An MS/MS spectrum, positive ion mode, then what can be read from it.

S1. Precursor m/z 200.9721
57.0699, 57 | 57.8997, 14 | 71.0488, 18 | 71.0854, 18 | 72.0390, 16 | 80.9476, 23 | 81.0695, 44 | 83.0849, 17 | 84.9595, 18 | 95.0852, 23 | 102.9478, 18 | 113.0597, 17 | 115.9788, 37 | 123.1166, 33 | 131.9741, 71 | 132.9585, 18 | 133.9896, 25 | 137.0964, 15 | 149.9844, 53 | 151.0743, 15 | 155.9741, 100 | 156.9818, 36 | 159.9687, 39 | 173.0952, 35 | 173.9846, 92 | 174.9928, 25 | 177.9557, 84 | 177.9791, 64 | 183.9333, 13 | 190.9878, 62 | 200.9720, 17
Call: Neutral losses: CO2 to 156.9818. It comes off at 9.2 min.

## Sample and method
This injection: run type: pooled QC; method: laboratory 16
Title: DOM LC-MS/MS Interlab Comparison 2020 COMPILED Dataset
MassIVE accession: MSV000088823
